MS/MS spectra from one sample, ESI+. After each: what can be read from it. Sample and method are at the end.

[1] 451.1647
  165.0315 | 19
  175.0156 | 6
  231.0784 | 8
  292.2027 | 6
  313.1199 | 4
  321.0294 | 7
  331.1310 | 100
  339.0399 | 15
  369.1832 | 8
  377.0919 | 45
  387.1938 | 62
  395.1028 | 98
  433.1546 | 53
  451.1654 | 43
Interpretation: Neutral losses: H2O to 433.1546, C4H8 to 395.1028. Tentative formulas, best first: C19H33O8P2+ 0.55. Top candidate: [M+H]+ of C19H32O8P2. If C19H33O8P2+: main product ions: 433.1546 C19H31O7P2+, 395.1028 C15H25O8P2+, 377.0919 C15H23O7P2+, 369.1832 C19H30O5P+, 339.0399 C11H17O8P2+, 321.0294 C11H15O7P2+, 313.1199 C15H22O5P+, 231.0784 C10H16O4P+, 175.0156 C6H8O4P+, 165.0315 C5H10O4P+. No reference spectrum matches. Elutes at 2.8 min.

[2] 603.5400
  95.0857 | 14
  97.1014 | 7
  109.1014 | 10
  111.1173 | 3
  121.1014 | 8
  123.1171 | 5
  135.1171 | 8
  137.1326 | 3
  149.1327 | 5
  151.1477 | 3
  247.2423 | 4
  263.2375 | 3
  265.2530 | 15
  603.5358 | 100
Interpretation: Small ions: 151.1477 C11H19+, 149.1327 C11H17+, 137.1326 C10H17+, 135.1171 C10H15+, 123.1171 C9H15+, 121.1014 C9H13+, 111.1173 C8H15+, 109.1014 C8H13+, 97.1014 C7H13+, 95.0857 C7H11+. Formula: undetermined. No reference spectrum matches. Elutes at 3.0 min.

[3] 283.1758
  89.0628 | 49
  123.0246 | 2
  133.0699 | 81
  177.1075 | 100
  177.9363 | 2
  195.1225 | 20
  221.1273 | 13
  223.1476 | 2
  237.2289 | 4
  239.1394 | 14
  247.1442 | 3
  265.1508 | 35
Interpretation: Composition C12H27O7+; not identified further. This scan alone may not settle the call. Much of the strong signal is not assigned to this ion. Elutes at 3.1 min.

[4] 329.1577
  123.0420 | 18 "C5H8NaO2+"
  125.0214 | 3 "C4H6NaO3+"
  137.0575 | 23 "C6H10NaO2+"
  138.0654 | 5
  164.9206 | 3
  181.0840 | 12 "C8H14NaO3+"
  183.0631 | 27 "C7H12NaO4+"
  195.0995 | 9 "C9H16NaO3+"
  197.0788 | 35 "C8H14NaO4+"
  209.0962 | 4
  239.0890 | 3 "C10H16NaO5+"
  247.0925 | 3
  255.1208 | 49 "C11H20NaO5+"
  329.1573 | 100 "precursor"
Interpretation: C14H26NaO7+; most likely C14H26O7 as [M+Na]+. No structure assigned. This scan alone may not settle the call. Elutes at 3.1 min.

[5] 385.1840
  121.0627 | 31 "C6H10NaO+"
  123.0420 | 100 "C5H8NaO2+"
  137.0575 | 39 "C6H10NaO2+"
  179.0684 | 17 "C8H12NaO3+"
  179.1046 | 18 "C9H16NaO2+"
  181.0839 | 37 "C8H14NaO3+"
  183.0631 | 33 "C7H12NaO4+"
  195.0994 | 16 "C9H16NaO3+"
  197.0788 | 38 "C8H14NaO4+"
  237.1102 | 37 "C11H18NaO4+"
  253.1055 | 29 "C11H18NaO5+"
  255.1206 | 86 "C11H20NaO5+"
  311.1471 | 37 "C14H24NaO6+"
  385.1887 | 47
Interpretation: Ion formula probably C17H30NaO8+. Elutes at 3.1 min.

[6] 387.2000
  123.0418 | 8 "C5H8NaO2+"
  137.0573 | 6 "C6H10NaO2+"
  138.0654 | 3
  139.0734 | 1 "C6H12NaO2+"
  181.0837 | 15 "C8H14NaO3+"
  183.0629 | 15 "C7H12NaO4+"
  195.0993 | 21 "C9H16NaO3+"
  197.0788 | 6 "C8H14NaO4+"
  223.0340 | 2
  239.1258 | 3 "C11H20NaO4+"
  253.1416 | 6 "C12H22NaO4+"
  255.1206 | 24 "C11H20NaO5+"
  313.1628 | 18 "C14H26NaO6+"
  387.2005 | 100 "precursor"
Interpretation: C17H32NaO8+; most likely C17H32O8 as [M+Na]+. No structure assigned. Elutes at 3.1 min.

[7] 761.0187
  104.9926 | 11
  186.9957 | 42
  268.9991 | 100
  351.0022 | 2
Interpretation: Probably not a sample metabolite as such: salt cluster ion, C18H27O18Na10+. Elutes at 3.2 min.

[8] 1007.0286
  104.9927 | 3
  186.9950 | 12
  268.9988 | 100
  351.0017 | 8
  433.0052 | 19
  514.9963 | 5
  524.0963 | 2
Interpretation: Probably not a sample metabolite as such: salt cluster ion, C24H36O24Na13+. Elutes at 3.2 min.

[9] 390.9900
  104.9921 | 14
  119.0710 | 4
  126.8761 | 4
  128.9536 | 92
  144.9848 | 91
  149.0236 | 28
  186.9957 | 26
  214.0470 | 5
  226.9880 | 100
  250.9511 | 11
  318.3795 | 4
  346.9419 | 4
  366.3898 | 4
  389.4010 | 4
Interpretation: Likely inorganic or metal-containing ion. Elutes at 3.3 min.

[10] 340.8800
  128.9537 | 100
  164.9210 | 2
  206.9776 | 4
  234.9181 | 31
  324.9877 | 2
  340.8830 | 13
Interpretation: Likely inorganic or metal-containing ion. This scan alone may not settle the call. Elutes at 3.4 min.

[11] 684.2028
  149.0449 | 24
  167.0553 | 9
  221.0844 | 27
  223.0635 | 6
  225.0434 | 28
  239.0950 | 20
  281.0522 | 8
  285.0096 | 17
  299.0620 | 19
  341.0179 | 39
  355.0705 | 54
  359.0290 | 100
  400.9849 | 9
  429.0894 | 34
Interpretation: Likely siloxane background ion. Elutes at 3.5 min.

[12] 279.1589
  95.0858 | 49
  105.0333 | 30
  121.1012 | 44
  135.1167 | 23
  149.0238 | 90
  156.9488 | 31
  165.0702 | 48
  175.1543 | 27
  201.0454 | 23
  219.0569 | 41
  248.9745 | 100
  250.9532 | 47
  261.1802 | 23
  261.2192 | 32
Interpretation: C16H23O4+; most likely C16H22O4 as [M+H]+. No structure assigned. Elutes at 3.7 min.

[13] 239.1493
  123.1170 | 11 "C9H15+"
  133.0861 | 100 "C6H13O3+"
  151.0967 | 9 "C6H15O4+"
  166.0864 | 8
  177.1123 | 12 "C8H17O4+"
  195.1229 | 8 "C8H19O5+"
  239.1492 | 22 "precursor"
Interpretation: [M+H]+ of C10H22O6; best candidate, uncertain: pentaethylene glycol, OCCOCCOCCOCCOCCO. Elutes at 3.8 min.
Possible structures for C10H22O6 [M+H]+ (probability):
- pentaethylene glycol, OCCOCCOCCOCCOCCO (0.69)
- something else (0.31)

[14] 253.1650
  103.0756 | 100 "C5H11O2+"
  133.0861 | 47 "C6H13O3+"
  140.1434 | 3
  147.1017 | 19 "C7H15O3+"
  177.1122 | 5 "C8H17O4+"
  209.1386 | 2
  253.1641 | 12 "precursor"
Interpretation: [M+H]+ of C11H24O6; best candidate, uncertain: 2,5,8,11,14-Pentaoxahexadecan-16-ol, COCCOCCOCCOCCOCCO. Elutes at 3.8 min.
Possible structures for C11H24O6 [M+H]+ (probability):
- 2,5,8,11,14-Pentaoxahexadecan-16-ol, COCCOCCOCCOCCOCCO (0.60)
- something else (0.40)

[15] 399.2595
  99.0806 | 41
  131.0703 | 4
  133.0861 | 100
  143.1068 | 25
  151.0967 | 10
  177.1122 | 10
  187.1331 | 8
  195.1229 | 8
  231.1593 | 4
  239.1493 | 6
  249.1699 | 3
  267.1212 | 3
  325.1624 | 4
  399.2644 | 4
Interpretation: Tentative formulas, best first: C18H39O9+ 0.77; C19H35N4O5+ 0.19. Top candidate: [M+H]+ of C18H38O9. If C18H39O9+: main product ions: 239.1493 C10H23O6+, 195.1229 C8H19O5+, 187.1331 C10H19O3+, 177.1122 C8H17O4+, 151.0967 C6H15O4+, 143.1068 C8H15O2+, 133.0861 C6H13O3+, 99.0806 C6H11O+. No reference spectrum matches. Elutes at 3.9 min.

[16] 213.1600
  95.0857 | 1
  96.0811 | 8 "C6H10N+"
  98.0966 | 19 "C6H12N+"
  112.1123 | 5 "C7H14N+"
  114.0916 | 4 "C6H12NO+"
  138.1279 | 35 "C9H16N+"
  153.0910 | 1
  153.1389 | 23 "C9H17N2+"
  156.1022 | 3 "C8H14NO2+"
  177.0911 | 2
  195.1016 | 2
  213.1600 | 100 "precursor"
Interpretation: Ion formula probably C11H21N2O2+. Elutes at 4.0 min.

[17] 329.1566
  98.9844 | 4
  123.0417 | 14 "C5H8NaO2+"
  125.0210 | 4 "C4H6NaO3+"
  137.0573 | 20 "C6H10NaO2+"
  138.0651 | 5
  165.0523 | 2 "C7H10NaO3+"
  181.0837 | 15 "C8H14NaO3+"
  183.0629 | 22 "C7H12NaO4+"
  195.0991 | 9 "C9H16NaO3+"
  197.0784 | 26 "C8H14NaO4+"
  209.0961 | 9
  239.0886 | 3 "C10H16NaO5+"
  255.1204 | 51 "C11H20NaO5+"
  329.1571 | 100 "precursor"
Interpretation: Ion formula probably C14H26NaO7+. This scan alone may not settle the call. Elutes at 4.1 min.

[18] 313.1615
  123.0418 | 9 "C5H8NaO2+"
  131.0704 | 3 "C6H11O3+"
  133.0859 | 6 "C6H13O3+"
  137.0578 | 3
  138.0652 | 8
  140.1435 | 3
  175.0969 | 3 "C8H15O4+"
  176.0998 | 2
  181.0837 | 66 "C8H14NaO3+"
  183.0629 | 24 "C7H12NaO4+"
  195.0993 | 10 "C9H16NaO3+"
  239.1254 | 2
  255.1202 | 9 "C11H20NaO5+"
  313.1625 | 100 "precursor"
Interpretation: C14H26NaO6+; most likely C14H26O6 as [M+Na]+. No structure assigned. Elutes at 4.2 min.

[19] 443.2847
  99.0806 | 53 "C6H11O+"
  103.0756 | 2
  107.0703 | 3
  123.0419 | 3
  131.0705 | 5 "C6H11O3+"
  133.0860 | 100 "C6H13O3+"
  143.1068 | 19 "C8H15O2+"
  151.0966 | 7 "C6H15O4+"
  177.1122 | 11 "C8H17O4+"
  187.1331 | 4
  195.1230 | 7 "C8H19O5+"
  237.1093 | 3
  311.1463 | 3
Interpretation: C20H43O10+; most likely C20H42O10 as [M+H]+. No structure assigned. Elutes at 4.2 min.
Possible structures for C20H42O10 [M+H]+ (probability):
- OCCOCCOCCOCCOCCCCOCCOCCOCCOCCO (0.19)
- something else (0.81)

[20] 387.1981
  123.0419 | 13 "C5H8NaO2+"
  137.0576 | 9 "C6H10NaO2+"
  138.0653 | 4
  139.0733 | 3 "C6H12NaO2+"
  181.0839 | 26 "C8H14NaO3+"
  183.0631 | 26 "C7H12NaO4+"
  187.1443 | 3
  195.0994 | 39 "C9H16NaO3+"
  197.0788 | 6 "C8H14NaO4+"
  239.1259 | 8 "C11H20NaO4+"
  253.1418 | 10 "C12H22NaO4+"
  255.1207 | 39 "C11H20NaO5+"
  313.1629 | 28 "C14H26NaO6+"
  387.1999 | 100 "precursor"
Interpretation: C17H32NaO8+; most likely C17H32O8 as [M+Na]+. No structure assigned. Elutes at 4.2 min.

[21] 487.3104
  99.0806 | 29 "C6H11O+"
  131.0703 | 4 "C6H11O3+"
  133.0861 | 100 "C6H13O3+"
  143.1068 | 16 "C8H15O2+"
  151.0965 | 6 "C6H15O4+"
  175.0962 | 2
  177.1123 | 17 "C8H17O4+"
  187.1333 | 6 "C10H19O3+"
  195.1228 | 8 "C8H19O5+"
  231.1596 | 3
  239.1493 | 6 "C10H23O6+"
  487.3101 | 2 "precursor"
Interpretation: [M+H]+ of C22H46O11; best candidate, uncertain: OCCOCCOCCOCCOCCCCOCCOCCOCCOCCOCCO. Elutes at 4.3 min.
Possible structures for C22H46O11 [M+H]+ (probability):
- OCCOCCOCCOCCOCCCCOCCOCCOCCOCCOCCO (0.66)
- something else (0.34)

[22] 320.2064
  97.0651 | 24 "C6H9O+"
  99.0440 | 15 "C5H7O2+"
  101.0601 | 13 "C5H9O2+"
  111.0807 | 19 "C7H11O+"
  113.0599 | 100 "C6H9O2+"
  123.0806 | 17 "C8H11O+"
  125.0957 | 14 "C8H13O+"
  127.0757 | 26 "C7H11O2+"
  128.0697 | 11
  148.1673 | 9
  153.0902 | 14
  211.2228 | 9
  264.1795 | 16 "C12H26NO5+"
  311.8087 | 9
Interpretation: C15H30NO6+; most likely C15H26O6 as [M+NH4]+. No structure assigned. Elutes at 4.7 min.

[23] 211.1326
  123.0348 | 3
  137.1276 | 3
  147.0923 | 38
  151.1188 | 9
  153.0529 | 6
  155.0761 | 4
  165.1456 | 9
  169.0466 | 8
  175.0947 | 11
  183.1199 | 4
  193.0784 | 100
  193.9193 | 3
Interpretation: Composition C12H19O3+; not identified further. This scan alone may not settle the call. Much of the strong signal is not assigned to this ion. Elutes at 4.9 min.

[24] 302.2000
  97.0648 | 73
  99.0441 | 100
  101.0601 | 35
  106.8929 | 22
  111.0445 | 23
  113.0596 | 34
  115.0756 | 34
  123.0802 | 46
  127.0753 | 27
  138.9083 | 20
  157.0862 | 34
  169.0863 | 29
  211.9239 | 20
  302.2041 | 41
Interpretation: Small ions: 101.0601 C5H9O2+. Formula: undetermined. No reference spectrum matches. Elutes at 5.0 min.

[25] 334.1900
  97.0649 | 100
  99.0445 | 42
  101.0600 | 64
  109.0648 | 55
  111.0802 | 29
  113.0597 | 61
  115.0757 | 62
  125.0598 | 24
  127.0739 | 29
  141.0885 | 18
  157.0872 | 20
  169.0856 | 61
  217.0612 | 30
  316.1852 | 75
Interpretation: Small ions: 115.0757 C6H11O2+, 99.0445 C5H7O2+. Formula: undetermined. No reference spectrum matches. Elutes at 5.0 min.

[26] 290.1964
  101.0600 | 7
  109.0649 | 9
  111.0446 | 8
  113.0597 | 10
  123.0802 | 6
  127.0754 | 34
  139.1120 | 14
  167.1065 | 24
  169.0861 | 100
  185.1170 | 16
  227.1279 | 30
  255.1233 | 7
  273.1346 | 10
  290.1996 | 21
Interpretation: Ion formula probably C14H28NO5+. Elutes at 5.1 min.

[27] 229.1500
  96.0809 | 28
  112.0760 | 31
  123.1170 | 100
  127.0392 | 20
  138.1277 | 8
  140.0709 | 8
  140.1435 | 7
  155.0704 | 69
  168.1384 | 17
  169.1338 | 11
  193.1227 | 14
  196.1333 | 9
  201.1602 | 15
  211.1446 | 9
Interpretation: Small ions: 140.1435 C9H18N+, 138.1277 C9H16N+, 96.0809 C6H10N+. Formula: undetermined. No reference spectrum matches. Elutes at 5.2 min.

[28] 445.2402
  123.0418 | 13 "C5H8NaO2+"
  137.0573 | 15 "C6H10NaO2+"
  181.0836 | 37 "C8H14NaO3+"
  183.0630 | 12 "C7H12NaO4+"
  195.0992 | 61 "C9H16NaO3+"
  239.1256 | 30 "C11H20NaO4+"
  253.1413 | 60 "C12H22NaO4+"
  255.1201 | 11 "C11H20NaO5+"
  297.1675 | 17 "C14H26NaO5+"
  311.1828 | 25 "C15H28NaO5+"
  313.1627 | 22 "C14H26NaO6+"
  359.0287 | 17
  371.2048 | 46 "C17H32NaO7+"
  445.2404 | 100 "precursor"
Interpretation: Ion formula probably C20H38NaO9+. Elutes at 5.2 min.

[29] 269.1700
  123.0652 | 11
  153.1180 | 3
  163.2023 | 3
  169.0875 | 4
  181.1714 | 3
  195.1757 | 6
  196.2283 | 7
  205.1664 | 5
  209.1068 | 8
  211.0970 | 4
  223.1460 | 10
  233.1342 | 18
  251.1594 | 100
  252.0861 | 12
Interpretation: Neutral losses: H2O to 251.1594. Tentative formulas, best first: C10H25N2O6+ 0.20. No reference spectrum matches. Elutes at 5.4 min.

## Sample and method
Organism: Homo sapiens
Acquired on: LTQ Orbitrap Velos
Study design: Lipidomics of primary human airway epithelial cells infected with recombinant icMERS-CoV or mock-treated, sampled over a 0 to 48 h time course. The design compares infected with time-matched mock cells to define the host lipid response.
Time: 0 h
Material: primary human airway epithelial cells
Extract: MPLEx chloroform/methanol, lipid phase
Treatment: mock infection
Method: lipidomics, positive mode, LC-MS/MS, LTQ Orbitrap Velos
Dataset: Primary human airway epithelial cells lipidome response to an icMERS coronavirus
